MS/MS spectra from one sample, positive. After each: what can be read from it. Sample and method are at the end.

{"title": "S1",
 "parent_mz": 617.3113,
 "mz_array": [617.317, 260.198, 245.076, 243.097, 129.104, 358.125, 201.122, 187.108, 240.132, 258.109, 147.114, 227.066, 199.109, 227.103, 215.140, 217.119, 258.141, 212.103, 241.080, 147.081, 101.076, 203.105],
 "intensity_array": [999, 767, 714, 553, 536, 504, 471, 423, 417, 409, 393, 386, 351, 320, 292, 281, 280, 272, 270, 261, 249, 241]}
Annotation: C26H45N6O11+; most likely C26H44N6O11 as [M+H]+. No structure assigned. A better scan would help confirm this. Estimated probability 0.84. Observed at 2.8 min.
Peak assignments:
  147.081: C10H11O+
  147.114: C6H15N2O2+
  187.108: C8H15N2O3+
  199.109: C9H15N2O3+
  203.105: C9H11N6+
  212.103: C9H14N3O3+
  215.140: C10H19N2O3+
  243.097: C10H15N2O5+
  245.076: C9H13N2O6+
  258.109: C10H16N3O5+
  258.141: C6H20N5O6+
  358.125: C14H20N3O8+
  617.317: precursor

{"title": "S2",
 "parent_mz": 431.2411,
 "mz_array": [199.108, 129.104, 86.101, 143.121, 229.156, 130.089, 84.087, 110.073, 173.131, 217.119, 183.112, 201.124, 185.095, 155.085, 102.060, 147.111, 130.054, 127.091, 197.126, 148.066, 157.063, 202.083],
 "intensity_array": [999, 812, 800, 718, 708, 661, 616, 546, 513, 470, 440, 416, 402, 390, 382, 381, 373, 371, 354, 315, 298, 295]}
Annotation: Low-mass fragments fit 155.085 C12H11+. Observed at 2.8 min.

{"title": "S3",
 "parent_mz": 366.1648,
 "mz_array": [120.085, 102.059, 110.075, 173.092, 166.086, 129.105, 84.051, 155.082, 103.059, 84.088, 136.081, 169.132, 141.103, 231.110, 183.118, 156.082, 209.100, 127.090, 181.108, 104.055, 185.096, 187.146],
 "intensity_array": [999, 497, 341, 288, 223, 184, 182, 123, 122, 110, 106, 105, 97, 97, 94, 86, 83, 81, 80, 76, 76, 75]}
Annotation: Ion formula probably C17H24N3O6+. Much of the strong signal is not assigned to this ion. Observed at 2.8 min.

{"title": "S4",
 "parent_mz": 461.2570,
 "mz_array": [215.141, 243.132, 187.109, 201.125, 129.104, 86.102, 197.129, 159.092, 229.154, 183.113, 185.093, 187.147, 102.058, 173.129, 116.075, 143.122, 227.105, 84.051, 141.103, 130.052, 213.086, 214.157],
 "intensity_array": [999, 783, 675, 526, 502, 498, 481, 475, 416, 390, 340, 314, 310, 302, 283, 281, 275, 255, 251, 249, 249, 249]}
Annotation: Low-mass fragments fit 141.103 C7H13N2O+. Observed at 2.8 min.

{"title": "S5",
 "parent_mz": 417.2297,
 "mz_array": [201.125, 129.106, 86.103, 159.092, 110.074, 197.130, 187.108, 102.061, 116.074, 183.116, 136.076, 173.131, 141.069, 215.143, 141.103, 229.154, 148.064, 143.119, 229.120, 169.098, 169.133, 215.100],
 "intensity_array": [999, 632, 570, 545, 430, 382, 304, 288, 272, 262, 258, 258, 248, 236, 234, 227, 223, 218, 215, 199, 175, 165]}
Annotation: Low-mass fragments fit 143.119 C7H15N2O+, 141.103 C7H13N2O+, 136.076 C8H10NO+. Observed at 2.8 min.

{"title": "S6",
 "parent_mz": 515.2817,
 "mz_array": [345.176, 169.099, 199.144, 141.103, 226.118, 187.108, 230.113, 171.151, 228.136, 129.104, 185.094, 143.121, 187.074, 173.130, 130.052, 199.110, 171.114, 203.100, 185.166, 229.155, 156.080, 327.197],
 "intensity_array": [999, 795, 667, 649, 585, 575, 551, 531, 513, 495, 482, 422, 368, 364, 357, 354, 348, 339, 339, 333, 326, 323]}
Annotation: Ion formula probably C25H40N4NaO6+. This spectrum alone may not be enough to confirm it. Estimated probability 0.56. Observed at 2.8 min.
Peak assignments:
  130.052: C8H6N2+•
  141.103: C7H13N2O+
  156.080: C11H10N+
  171.151: C9H19N2O+
  185.094: C11H14NaO+
  185.166: C10H21N2O+
  187.108: C8H15N2O3+
  199.110: C12H16NaO+
  199.144: C10H19N2O2+
  203.100: C6H16N2NaO4+
  327.197: C21H27O3+

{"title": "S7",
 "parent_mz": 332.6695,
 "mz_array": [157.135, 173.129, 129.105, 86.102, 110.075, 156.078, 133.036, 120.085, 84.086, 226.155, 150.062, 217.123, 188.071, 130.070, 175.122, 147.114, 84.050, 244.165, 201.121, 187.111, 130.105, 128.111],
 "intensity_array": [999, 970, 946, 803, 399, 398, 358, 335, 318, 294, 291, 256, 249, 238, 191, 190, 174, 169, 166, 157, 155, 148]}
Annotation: Unknown. Observed at 2.8 min.

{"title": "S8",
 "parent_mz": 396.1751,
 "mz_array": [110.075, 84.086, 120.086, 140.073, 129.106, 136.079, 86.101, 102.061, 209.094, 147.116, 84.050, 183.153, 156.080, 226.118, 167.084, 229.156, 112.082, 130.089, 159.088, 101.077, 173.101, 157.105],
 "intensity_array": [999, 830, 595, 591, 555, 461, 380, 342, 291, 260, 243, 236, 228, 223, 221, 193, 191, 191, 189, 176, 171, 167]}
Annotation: Ion formula probably C18H26N3O7+. A better scan would help confirm this. Much of the strong signal is not assigned to this ion. Observed at 2.8 min.

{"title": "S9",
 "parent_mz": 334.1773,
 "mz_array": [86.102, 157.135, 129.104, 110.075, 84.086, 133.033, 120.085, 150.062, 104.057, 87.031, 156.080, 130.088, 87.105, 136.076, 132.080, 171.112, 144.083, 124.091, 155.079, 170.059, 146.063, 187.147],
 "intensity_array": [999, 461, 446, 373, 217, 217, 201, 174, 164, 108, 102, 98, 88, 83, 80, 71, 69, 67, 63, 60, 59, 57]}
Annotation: Ion formula probably C14H28N3O4S+. A better scan would help confirm this. Much of the strong signal is not assigned to this ion. Observed at 2.9 min.

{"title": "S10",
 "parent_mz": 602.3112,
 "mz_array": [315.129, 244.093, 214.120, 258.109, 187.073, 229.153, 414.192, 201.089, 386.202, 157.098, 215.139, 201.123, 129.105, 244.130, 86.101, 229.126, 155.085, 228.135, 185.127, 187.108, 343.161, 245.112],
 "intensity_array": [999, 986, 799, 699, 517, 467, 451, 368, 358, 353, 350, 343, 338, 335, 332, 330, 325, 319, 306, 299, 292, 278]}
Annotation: C25H44N7O10+; most likely C25H43N7O10 as [M+H]+. No structure assigned. A better scan would help confirm this. Estimated probability 0.86. Observed at 2.9 min.
Peak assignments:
  155.085: C12H11+
  157.098: C7H13N2O2+
  187.108: C8H15N2O3+
  201.089: C9H9N6+
  201.123: C9H17N2O3+
  214.120: C9H16N3O3+
  215.139: C10H19N2O3+
  228.135: C10H18N3O3+
  244.093: C9H14N3O5+
  245.112: C8H15N5O4+•

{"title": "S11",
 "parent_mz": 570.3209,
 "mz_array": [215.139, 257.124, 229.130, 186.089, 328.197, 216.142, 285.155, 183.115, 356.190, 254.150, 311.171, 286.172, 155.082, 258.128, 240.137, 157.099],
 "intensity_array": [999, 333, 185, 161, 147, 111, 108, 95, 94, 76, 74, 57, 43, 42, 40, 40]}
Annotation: C25H44N7O8+; most likely C25H43N7O8 as [M+H]+. No structure assigned. Estimated probability 0.74. Observed at 2.9 min.
Peak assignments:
  155.082: C7H11N2O2+
  215.139: C10H19N2O3+
  229.130: C9H17N4O3+
  254.150: C12H20N3O3+
  286.172: C8H24N5O6+
  356.190: C10H26N7O7+

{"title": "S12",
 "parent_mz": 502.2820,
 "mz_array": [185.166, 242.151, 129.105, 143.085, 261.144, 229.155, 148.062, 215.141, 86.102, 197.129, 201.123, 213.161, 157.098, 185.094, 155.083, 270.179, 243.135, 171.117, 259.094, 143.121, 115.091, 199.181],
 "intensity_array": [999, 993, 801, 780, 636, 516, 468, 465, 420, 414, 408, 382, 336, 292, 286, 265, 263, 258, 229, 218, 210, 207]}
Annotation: Low-mass fragments fit 171.117 C13H15+. Observed at 2.9 min.

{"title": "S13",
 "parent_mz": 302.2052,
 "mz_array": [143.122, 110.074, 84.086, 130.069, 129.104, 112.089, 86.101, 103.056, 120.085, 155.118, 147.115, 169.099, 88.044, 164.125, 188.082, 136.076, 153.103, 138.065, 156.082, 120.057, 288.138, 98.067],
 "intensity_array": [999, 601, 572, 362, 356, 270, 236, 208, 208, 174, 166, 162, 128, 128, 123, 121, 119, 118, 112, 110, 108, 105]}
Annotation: No annotation. Observed at 2.9 min.

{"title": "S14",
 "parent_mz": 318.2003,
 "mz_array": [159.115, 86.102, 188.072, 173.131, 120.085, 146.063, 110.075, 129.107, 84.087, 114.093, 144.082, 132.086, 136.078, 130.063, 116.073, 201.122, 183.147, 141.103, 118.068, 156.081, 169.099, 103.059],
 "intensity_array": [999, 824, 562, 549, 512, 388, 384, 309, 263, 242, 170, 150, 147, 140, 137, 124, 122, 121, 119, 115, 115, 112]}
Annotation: Low-mass fragments fit 156.081 C11H10N+, 144.082 C10H10N+. Observed at 2.9 min.

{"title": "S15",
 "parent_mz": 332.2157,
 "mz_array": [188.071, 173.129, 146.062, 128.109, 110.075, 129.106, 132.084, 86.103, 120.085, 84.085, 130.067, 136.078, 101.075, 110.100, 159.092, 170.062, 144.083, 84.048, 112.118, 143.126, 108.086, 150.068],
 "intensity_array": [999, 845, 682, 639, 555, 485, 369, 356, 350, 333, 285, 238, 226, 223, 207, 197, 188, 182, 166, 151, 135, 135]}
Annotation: Ion formula C15H30N3O5+; adduct and structure open. A better scan would help confirm this. Much of the strong signal is not assigned to this ion. Observed at 2.9 min.

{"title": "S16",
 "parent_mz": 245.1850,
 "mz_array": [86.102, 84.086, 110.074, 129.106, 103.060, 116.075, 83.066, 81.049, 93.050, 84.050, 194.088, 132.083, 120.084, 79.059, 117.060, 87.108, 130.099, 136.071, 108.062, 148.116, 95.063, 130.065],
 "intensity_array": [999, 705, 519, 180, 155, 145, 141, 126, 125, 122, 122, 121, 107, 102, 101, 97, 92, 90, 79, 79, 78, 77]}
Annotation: Ion formula C12H25N2O3+; adduct and structure open. A better scan would help confirm this. Much of the strong signal is not assigned to this ion. Observed at 2.9 min.

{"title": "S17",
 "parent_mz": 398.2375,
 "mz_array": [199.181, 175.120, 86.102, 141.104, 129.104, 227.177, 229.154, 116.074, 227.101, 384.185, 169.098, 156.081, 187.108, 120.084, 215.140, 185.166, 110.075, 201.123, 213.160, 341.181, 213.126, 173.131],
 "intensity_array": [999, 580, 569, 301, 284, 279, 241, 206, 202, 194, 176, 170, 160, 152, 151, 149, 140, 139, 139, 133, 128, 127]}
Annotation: Low-mass fragments fit 156.081 C11H10N+, 141.104 C7H13N2O+. Observed at 2.9 min.

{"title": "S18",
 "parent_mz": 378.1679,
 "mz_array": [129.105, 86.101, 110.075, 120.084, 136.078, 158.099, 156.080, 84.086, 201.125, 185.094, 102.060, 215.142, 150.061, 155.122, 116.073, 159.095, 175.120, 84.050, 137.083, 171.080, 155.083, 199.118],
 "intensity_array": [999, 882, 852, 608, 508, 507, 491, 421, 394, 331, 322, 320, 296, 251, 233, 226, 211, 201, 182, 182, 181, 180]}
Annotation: Unassigned. Observed at 2.9 min.

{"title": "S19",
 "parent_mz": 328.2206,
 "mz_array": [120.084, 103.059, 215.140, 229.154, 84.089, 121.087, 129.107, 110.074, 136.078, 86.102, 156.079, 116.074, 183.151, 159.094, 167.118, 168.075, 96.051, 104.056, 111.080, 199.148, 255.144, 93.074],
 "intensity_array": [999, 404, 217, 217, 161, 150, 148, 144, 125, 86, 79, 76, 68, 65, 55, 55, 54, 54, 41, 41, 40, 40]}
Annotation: Ion formula probably C16H30N3O4+. A better scan would help confirm this. Much of the strong signal is not assigned to this ion. Observed at 2.9 min.

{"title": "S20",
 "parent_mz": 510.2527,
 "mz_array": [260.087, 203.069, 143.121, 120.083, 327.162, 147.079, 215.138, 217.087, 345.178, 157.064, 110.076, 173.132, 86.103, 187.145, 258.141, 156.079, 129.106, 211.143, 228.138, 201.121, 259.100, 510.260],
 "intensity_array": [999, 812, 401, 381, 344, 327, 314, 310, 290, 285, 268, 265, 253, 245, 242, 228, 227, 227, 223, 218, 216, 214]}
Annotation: Ion formula probably C21H37N5NaO8+. This ion alone may not settle the call. Estimated probability 0.57. Observed at 3.0 min.
Peak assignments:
  147.079: C8H12NaO+
  156.079: C9H11NNa+
  173.132: C13H17+
  201.121: C7H18N2NaO3+
  203.069: C10H12NaO3+
  217.087: C13H13O3+
  228.138: C15H18NO+
  259.100: C7H16N4NaO5+
  510.260: precursor

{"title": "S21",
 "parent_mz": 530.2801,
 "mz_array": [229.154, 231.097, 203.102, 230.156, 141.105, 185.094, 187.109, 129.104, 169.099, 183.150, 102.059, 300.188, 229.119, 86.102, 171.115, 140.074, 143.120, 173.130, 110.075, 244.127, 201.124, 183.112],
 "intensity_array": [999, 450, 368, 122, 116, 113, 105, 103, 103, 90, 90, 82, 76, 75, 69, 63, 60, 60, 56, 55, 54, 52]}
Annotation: C23H40N5O9+; most likely C23H39N5O9 as [M+H]+. No structure assigned. Class: Polypeptides. A better scan would help confirm this. Estimated probability 0.88. Observed at 3.0 min.
Peak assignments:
  173.130: C8H17N2O2+
  183.112: C9H15N2O2+
  183.150: C10H19N2O+
  185.094: C11H11N3+•
  187.109: C11H13N3+•
  201.124: C9H17N2O3+
  203.102: C8H15N2O4+
  229.119: C10H17N2O4+
  229.154: C11H21N2O3+
  231.097: C9H15N2O5+
  244.127: C5H18N5O6+
  300.188: C9H26N5O6+

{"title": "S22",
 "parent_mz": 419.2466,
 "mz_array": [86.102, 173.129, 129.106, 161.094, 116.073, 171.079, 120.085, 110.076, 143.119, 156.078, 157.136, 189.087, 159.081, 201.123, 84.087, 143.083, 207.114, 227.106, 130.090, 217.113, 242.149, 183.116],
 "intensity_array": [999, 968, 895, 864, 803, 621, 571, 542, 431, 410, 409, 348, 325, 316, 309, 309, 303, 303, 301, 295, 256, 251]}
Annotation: Ion formula probably C18H35N4O7+. A better scan would help confirm this. Observed at 3.0 min.

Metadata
Organism or sample type: Mus musculus
Acquired on: maXis 4G
Sample: treatment: taurocholic acid gavage; material: duodenum; extract: methanol-water (7:3)
Study: Bile acids gavage experiment
MassIVE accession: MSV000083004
